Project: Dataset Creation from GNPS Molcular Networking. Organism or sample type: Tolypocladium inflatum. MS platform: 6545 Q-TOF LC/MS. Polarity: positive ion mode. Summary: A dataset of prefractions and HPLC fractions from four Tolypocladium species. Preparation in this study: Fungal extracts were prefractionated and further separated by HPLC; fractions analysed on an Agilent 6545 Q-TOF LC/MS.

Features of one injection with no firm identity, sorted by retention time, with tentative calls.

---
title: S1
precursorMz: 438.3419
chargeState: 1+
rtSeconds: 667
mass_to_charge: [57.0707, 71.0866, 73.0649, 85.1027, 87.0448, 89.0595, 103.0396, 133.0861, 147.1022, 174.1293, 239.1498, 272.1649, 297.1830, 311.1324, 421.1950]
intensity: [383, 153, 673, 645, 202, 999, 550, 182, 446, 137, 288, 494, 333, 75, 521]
label: ["C4H9+", null, "C4H9O+", null, "C4H7O2+", "C4H9O2+", "C4H7O3+", "C6H13O3+", "C7H15O3+", null, "C10H23O6+", null, null, null, null]
Result: C22H48NO7+; most likely C22H44O7 as [M+NH4]+. No structure assigned. (p = 0.74).
Chance of each structure for C22H44O7 [M+NH4]+: 3,6,9,12,15-Pentaoxaheptacosanoicacid, CCCCCCCCCCCCOCCOCCOCCOCCOCC(=O)O (0.46); CCCCCCCCCCOCCOCCOCCOCCOCCOC(C)=O (0.03); not listed (0.51)

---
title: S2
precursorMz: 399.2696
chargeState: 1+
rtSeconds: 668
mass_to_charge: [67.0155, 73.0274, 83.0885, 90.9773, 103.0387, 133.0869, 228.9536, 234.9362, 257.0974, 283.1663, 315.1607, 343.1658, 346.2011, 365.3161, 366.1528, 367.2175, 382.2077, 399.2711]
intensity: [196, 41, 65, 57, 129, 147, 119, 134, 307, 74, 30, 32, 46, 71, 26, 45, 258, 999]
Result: Low-mass fragments fit 103.0387 C4H7O3+, 73.0274 C3H5O2+.

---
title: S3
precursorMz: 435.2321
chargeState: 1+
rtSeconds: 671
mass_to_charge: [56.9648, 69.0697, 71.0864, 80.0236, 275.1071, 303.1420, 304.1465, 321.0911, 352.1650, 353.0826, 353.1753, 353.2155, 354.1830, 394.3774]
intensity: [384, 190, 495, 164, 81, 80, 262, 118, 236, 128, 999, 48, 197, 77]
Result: Low-mass fragments fit 80.0236 C3H2N3+, 71.0864 C5H11+, 69.0697 C5H9+.
